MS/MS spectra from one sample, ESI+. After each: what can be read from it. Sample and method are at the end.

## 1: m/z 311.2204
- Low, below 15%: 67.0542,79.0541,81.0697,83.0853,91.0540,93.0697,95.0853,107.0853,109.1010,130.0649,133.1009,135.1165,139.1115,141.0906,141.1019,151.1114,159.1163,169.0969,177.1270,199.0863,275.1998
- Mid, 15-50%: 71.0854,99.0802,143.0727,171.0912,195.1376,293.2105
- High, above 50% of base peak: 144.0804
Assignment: Tentative composition C18H31O4+. Some main peaks are unassigned, so the spectrum may be mixed. Observed at 328 s.

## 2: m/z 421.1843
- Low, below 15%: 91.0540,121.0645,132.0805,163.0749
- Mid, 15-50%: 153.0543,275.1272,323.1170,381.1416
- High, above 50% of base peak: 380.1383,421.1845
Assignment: Likely formula C22H28O8 ([M+H]+, ion C22H29O8+). Observed at 329 s.

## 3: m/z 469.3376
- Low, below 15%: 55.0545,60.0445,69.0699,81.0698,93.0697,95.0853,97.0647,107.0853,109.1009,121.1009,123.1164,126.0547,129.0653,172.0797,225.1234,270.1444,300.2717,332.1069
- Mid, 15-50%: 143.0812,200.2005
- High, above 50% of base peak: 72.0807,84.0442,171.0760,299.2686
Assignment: Tentative composition C24H45N4O5+. Likely class: Carboxylic acids and derivatives. Estimated probability 0.73. Observed at 330 s.
Possible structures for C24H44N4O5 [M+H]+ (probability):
- CCCCCCCCCCCC(=O)NC(=O)C(NC(=O)C(CCC(N)=O)NC(C)=O)C(C)C (in silico): 0.12
- other: 0.88
Peaks:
- m/z 55.0545 C4H7+
- m/z 60.0445 C2H6NO+
- m/z 69.0699 C5H9+
- m/z 72.0807 C4H10N+
- m/z 81.0698 C6H9+
- m/z 84.0442 C4H6NO+
- m/z 95.0853 C7H11+
- m/z 97.0647 C6H9O+
- m/z 109.1009 C8H13+
- m/z 121.1009 C9H13+
- m/z 129.0653 C5H9N2O2+
- m/z 143.0812 C6H11N2O2+
- m/z 171.0760 C7H11N2O3+
- m/z 200.2005 C12H26NO+
- m/z 270.1444 C12H20N3O4+
- m/z 299.2686 C17H35N2O2+

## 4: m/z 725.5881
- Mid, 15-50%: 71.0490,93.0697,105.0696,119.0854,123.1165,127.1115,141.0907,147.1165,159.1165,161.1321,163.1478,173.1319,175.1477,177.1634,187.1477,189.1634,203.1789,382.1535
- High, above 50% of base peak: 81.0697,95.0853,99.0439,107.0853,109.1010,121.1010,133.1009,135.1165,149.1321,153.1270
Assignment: Small ions: 173.1319 C13H17+, 163.1478 C12H19+, 161.1321 C12H17+, 159.1165 C12H15+, 153.1270 C10H17O+, 149.1321 C11H17+, 147.1165 C11H15+, 141.0907 C8H13O2+, 135.1165 C10H15+, 133.1009 C10H13+, 127.1115 C8H15O+, 123.1165 C9H15+, 121.1010 C9H13+, 119.0854 C9H11+, 109.1010 C8H13+, 107.0853 C8H11+, 105.0696 C8H9+, 99.0439 C5H7O2+, 95.0853 C7H11+, 93.0697 C7H9+, 81.0697 C6H9+, 71.0490 C4H7O+. Ranked ion formulas (unconfirmed): C41H82NaO8+, score 0.20. Observed at 330 s.

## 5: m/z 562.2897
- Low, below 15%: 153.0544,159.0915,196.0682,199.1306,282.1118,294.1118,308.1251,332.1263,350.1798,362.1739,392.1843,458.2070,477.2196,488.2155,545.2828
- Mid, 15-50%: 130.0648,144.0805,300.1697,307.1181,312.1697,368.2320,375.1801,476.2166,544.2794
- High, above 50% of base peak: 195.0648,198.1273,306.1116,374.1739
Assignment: Likely formula C32H39N3O6 ([M+H]+, ion C32H40N3O6+). Estimated probability 0.82. Observed at 330 s.
Peaks:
- m/z 130.0648 C9H8N+
- m/z 144.0805 C10H10N+
- m/z 153.0544 C8H9O3+
- m/z 159.0915 C10H11N2+
- m/z 195.0648 C10H11O4+
- m/z 198.1273 C14H16N+
- m/z 294.1118 C18H16NO3+
- m/z 300.1697 C17H22N3O2+
- m/z 306.1116 C19H16NO3+
- m/z 307.1181 C16H19O6+
- m/z 312.1697 C18H22N3O2+
- m/z 362.1739 C23H24NO3+
- m/z 368.2320 C22H30N3O2+
- m/z 374.1739 C24H24NO3+
- m/z 392.1843 C24H26NO4+
- m/z 458.2070 C27H28N3O4+
- m/z 476.2166 C27H30N3O5+ (C5H10O lost)
- m/z 544.2794 C32H38N3O5+ (H2O lost)

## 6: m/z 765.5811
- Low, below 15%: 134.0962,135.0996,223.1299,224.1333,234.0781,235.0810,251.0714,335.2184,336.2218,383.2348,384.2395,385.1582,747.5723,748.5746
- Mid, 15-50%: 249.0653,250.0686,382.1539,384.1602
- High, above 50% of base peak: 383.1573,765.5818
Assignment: Neutral losses: H2O to 747.5723. Small ions: 134.0962 C9H12N+. Observed at 330 s.

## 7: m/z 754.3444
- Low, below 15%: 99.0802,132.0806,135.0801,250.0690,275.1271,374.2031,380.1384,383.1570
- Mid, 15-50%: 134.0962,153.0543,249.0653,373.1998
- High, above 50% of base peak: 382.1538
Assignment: Small ions: 153.0543 C8H9O3+, 135.0801 C9H11O+, 134.0962 C9H12N+, 99.0802 C6H11O+. Observed at 331 s.

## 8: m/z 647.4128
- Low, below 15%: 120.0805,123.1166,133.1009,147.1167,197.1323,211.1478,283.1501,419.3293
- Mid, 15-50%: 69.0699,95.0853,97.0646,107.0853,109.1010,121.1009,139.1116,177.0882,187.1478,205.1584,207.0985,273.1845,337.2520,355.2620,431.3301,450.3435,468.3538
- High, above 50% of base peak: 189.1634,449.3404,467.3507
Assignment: Neutral losses: C6H12O6 to 467.3507. Small ions: 147.1167 C11H15+, 139.1116 C9H15O+, 133.1009 C10H13+, 123.1166 C9H15+, 121.1009 C9H13+, 120.0805 C8H10N+, 109.1010 C8H13+, 107.0853 C8H11+, 97.0646 C6H9O+, 95.0853 C7H11+, 69.0699 C5H9+. Observed at 332 s.

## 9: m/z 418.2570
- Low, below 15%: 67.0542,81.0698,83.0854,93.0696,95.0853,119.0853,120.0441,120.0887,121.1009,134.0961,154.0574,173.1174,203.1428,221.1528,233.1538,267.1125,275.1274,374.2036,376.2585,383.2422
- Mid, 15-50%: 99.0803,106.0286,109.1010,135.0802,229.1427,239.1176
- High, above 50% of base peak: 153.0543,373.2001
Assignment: Neutral losses: C2H7N to 373.2001. Small ions: 173.1174 C9H17O3+, 153.0543 C8H9O3+, 135.0802 C9H11O+, 134.0961 C9H12N+, 119.0853 C9H11+, 109.1010 C8H13+, 99.0803 C6H11O+, 95.0853 C7H11+, 81.0698 C6H9+, 67.0542 C5H7+. Ranked ion formulas (unconfirmed): C24H36NO5+, score 0.32. Observed at 332 s.

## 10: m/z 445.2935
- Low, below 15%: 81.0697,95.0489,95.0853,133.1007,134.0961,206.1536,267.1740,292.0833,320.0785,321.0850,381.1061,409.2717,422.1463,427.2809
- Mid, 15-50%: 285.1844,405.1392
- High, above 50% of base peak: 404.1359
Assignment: Composition C27H41O5+; not identified further. This scan alone may not settle the call. Some main peaks are unassigned, so the spectrum may be mixed. Observed at 332 s.

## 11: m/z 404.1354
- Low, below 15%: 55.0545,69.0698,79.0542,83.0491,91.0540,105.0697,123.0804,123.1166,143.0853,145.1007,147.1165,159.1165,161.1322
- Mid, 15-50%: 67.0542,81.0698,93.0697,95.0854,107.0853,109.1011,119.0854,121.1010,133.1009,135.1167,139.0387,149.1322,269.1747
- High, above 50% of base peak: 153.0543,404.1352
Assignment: [M+Na]+ of C24H19N3O2; best candidate, uncertain: Benzomalvin-A, CN1C(=O)c2ccccc2-n2c(nc3ccccc3c2=O)C1Cc1ccccc1. Another ion of the same compound would help confirm this. Estimated probability 0.61. Observed at 333 s.
Peaks:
- m/z 55.0545 C4H7+
- m/z 67.0542 C5H7+
- m/z 69.0698 C5H9+
- m/z 79.0542 C6H7+
- m/z 81.0698 C6H9+
- m/z 83.0491 C5H7O+
- m/z 91.0540 C7H7+
- m/z 93.0697 C7H9+
- m/z 95.0854 C7H11+
- m/z 105.0697 C8H9+
- m/z 107.0853 C8H11+
- m/z 119.0854 C9H11+
- m/z 123.0804 C8H11O+
- m/z 133.1009 C10H13+
- m/z 139.0387 C8H6NNa+•
- m/z 143.0853 C11H11+
- m/z 145.1007 C11H13+
- m/z 153.0543 C9H8NNa+•
- m/z 404.1352 C24H19N3NaO2+ precursor

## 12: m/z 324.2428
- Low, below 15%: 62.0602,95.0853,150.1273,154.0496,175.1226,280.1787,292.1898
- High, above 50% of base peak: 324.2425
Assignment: Likely 4-[4-(diethylamino)benzenecarboximidoyl]-N,N-diethylaniline, CCN(CC)c1ccc(C(=N)c2ccc(N(CC)CC)cc2)cc1 (C21H29N3, [M+H]+). Observed at 334 s.

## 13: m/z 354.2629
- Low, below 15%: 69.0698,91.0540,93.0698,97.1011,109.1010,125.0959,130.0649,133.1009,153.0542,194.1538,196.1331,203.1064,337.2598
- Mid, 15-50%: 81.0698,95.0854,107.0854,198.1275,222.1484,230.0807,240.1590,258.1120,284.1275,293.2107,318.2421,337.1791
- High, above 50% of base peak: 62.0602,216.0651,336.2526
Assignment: Composition C20H36NO4+; not identified further. Estimated probability 0.99. Observed at 335 s.
Peaks:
- m/z 69.0698 C5H9+
- m/z 81.0698 C6H9+
- m/z 91.0540 C7H7+
- m/z 93.0698 C7H9+
- m/z 95.0854 C7H11+
- m/z 97.1011 C7H13+
- m/z 107.0854 C8H11+
- m/z 109.1010 C8H13+
- m/z 125.0959 C8H13O+
- m/z 133.1009 C10H13+
- m/z 153.0542 C8H9O3+
- m/z 194.1538 C12H20NO+
- m/z 196.1331 C11H18NO2+
- m/z 222.1484 C13H20NO2+
- m/z 240.1590 C13H22NO3+
- m/z 293.2107 C18H29O3+ (C2H7NO lost)
- m/z 318.2421 C20H32NO2+ (2 H2O lost)
- m/z 336.2526 C20H34NO3+ (H2O lost)

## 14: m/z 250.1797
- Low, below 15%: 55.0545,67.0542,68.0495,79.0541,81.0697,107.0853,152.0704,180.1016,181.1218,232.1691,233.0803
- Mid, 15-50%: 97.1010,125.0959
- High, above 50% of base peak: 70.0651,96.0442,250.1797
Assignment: [M+H]+ of C15H23NO2; best candidate, uncertain: 1-(2,3-dihydro-1H-pyrrol-1-yl)-2-methyldec-8-ene-1,3-dione, CC=CCCCCC(=O)C(C)C(=O)N1C=CCC1. Likely class: Organooxygen compounds. Estimated probability 0.51. Observed at 335 s.
Possible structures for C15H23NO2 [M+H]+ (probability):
- 1-(2,3-dihydro-1H-pyrrol-1-yl)-2-methyldec-8-ene-1,3-dione, CC=CCCCCC(=O)C(C)C(=O)N1C=CCC1: 0.51
- other: 0.49
Peaks:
- m/z 55.0545 C4H7+
- m/z 67.0542 C5H7+
- m/z 70.0651 C4H8N+
- m/z 81.0697 C6H9+
- m/z 96.0442 C5H6NO+
- m/z 97.1010 C7H13+
- m/z 107.0853 C8H11+
- m/z 125.0959 C8H13O+
- m/z 180.1016 C10H14NO2+ (C5H10 lost)
- m/z 232.1691 C15H22NO+ (H2O lost)
- m/z 250.1797 C15H24NO2+ precursor

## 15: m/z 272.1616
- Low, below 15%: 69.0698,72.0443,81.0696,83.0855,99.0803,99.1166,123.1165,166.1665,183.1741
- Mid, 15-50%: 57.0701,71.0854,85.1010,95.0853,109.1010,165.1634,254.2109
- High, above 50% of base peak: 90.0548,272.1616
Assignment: Likely formula C15H23NO2 ([M+Na]+, ion C15H23NNaO2+). Likely class: Organooxygen compounds. Another ion of the same compound would help confirm this. Estimated probability 0.71. Observed at 335 s.
Peaks:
- m/z 57.0701 C4H9+
- m/z 69.0698 C5H9+
- m/z 71.0854 C5H11+
- m/z 72.0443 C3H6NO+
- m/z 81.0696 C6H9+
- m/z 85.1010 C6H13+
- m/z 90.0548 C3H8NO2+
- m/z 95.0853 C7H11+
- m/z 99.0803 C6H11O+
- m/z 99.1166 C7H15+
- m/z 109.1010 C8H13+
- m/z 123.1165 C9H15+
- m/z 165.1634 C12H21+
- m/z 272.1616 C15H23NNaO2+ precursor

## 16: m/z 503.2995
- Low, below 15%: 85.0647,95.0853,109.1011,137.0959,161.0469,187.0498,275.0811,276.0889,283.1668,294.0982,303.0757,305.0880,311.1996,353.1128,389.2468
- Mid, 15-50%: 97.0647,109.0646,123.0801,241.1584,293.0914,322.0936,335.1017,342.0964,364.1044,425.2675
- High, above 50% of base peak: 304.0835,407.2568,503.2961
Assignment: Small ions: 137.0959 C9H13O+, 123.0801 C8H11O+, 109.1011 C8H13+, 109.0646 C7H9O+, 97.0647 C6H9O+, 95.0853 C7H11+, 85.0647 C5H9O+. Observed at 335 s.

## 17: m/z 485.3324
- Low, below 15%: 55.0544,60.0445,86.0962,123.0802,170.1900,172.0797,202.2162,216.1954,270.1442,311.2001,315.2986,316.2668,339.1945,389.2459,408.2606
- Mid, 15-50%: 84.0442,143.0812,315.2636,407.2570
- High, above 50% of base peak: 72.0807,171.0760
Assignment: Small ions: 171.0760 C7H11N2O3+, 170.1900 C11H24N+, 143.0812 C6H11N2O2+, 86.0962 C5H12N+, 84.0442 C4H6NO+, 72.0807 C4H10N+, 55.0544 C4H7+. Ranked ion formulas (unconfirmed): C24H45N4O6+, score 0.21. Observed at 335 s.

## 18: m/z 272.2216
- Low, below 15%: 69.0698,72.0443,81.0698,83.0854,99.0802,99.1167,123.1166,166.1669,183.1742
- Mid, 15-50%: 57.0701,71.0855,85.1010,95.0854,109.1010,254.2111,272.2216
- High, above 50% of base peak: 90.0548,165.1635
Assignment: A weak lead: FA 12:0 amide of alanine, C15H29NO3, [M+H]+. Estimated probability 0.50. Observed at 336 s.
Peaks:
- m/z 57.0701 C4H9+
- m/z 69.0698 C5H9+
- m/z 71.0855 C5H11+
- m/z 72.0443 C3H6NO+
- m/z 81.0698 C6H9+
- m/z 85.1010 C6H13+
- m/z 90.0548 C3H8NO2+
- m/z 95.0854 C7H11+
- m/z 99.0802 C6H11O+
- m/z 99.1167 C7H15+
- m/z 109.1010 C8H13+
- m/z 123.1166 C9H15+
- m/z 165.1635 C12H21+
- m/z 183.1742 C12H23O+ (C3H7NO2 lost)
- m/z 254.2111 C15H28NO2+ (H2O lost)
- m/z 272.2216 C15H30NO3+ precursor

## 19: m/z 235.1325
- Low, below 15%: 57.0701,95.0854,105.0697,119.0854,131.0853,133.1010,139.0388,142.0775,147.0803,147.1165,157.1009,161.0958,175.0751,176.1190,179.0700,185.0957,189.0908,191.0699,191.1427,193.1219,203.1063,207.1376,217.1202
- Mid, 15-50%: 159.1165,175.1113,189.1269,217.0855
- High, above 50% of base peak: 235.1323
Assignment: Composition C14H19O3+; not identified further. Estimated probability 1.00. Observed at 337 s.
Possible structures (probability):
- 4-methoxy-5-methyl-6-(3-methylhexa-1,3-dienyl)pyran-2-one, CCC=C(C)C=Cc1oc(=O)cc(OC)c1C as [M+H]+: 0.13
- CC=C(C)C=C(C)c1oc(=O)cc(OC)c1C as [M+H]+: 0.08
- Phomenin B, CC=C(C)C=C(C)c1cc(OC)c(C)c(=O)o1 as [M+H]+: 0.05
- CCC(C=C(C)c1cc(OC)c(C)c(=O)o1)CO as [M+H-H2O]+: 0.03
- other: 0.71
Peaks:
- m/z 57.0701 C4H9+
- m/z 95.0854 C7H11+
- m/z 105.0697 C8H9+
- m/z 119.0854 C9H11+
- m/z 131.0853 C10H11+
- m/z 133.1010 C10H13+
- m/z 139.0388 C7H7O3+ (C7H12 lost)
- m/z 142.0775 C11H10+•
- m/z 147.0803 C10H11O+ (C4H8O2 lost)
- m/z 147.1165 C11H15+ (C3H4O3 lost)
- m/z 157.1009 C12H13+ (C2H6O3 lost)
- m/z 159.1165 C12H15+ (C2H4O3 lost)
- m/z 161.0958 C11H13O+ (C3H6O2 lost)
- m/z 175.0751 C11H11O2+ (C3H8O lost)
- m/z 175.1113 C12H15O+ (C2H4O2 lost)
- m/z 176.1190 C12H16O+•
- m/z 179.0700 C10H11O3+ (C4H8 lost)
- m/z 185.0957 C13H13O+ (CH6O2 lost)
- m/z 189.0908 C12H13O2+ (C2H6O lost)
- m/z 189.1269 C13H17O+ (CH2O2 lost)
- m/z 191.0699 C11H11O3+ (C3H8 lost)
- m/z 191.1427 C13H19O+ (CO2 lost)
- m/z 193.1219 C12H17O2+ (C2H2O lost)
- m/z 203.1063 C13H15O2+ (CH4O lost)
- m/z 207.1376 C13H19O2+ (CO lost)
- m/z 235.1323 C14H19O3+ precursor

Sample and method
Source given for the study: Alternaria
Acquired on: Q Exactive
Preparation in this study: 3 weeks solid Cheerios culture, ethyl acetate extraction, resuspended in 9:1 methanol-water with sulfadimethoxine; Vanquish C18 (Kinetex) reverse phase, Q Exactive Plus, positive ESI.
Extract: ethyl acetate
Time: 3 weeks
Method: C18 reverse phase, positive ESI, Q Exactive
Material: fungal culture extract
Data set: Chemical and Genetic Fungal Diversity
Repository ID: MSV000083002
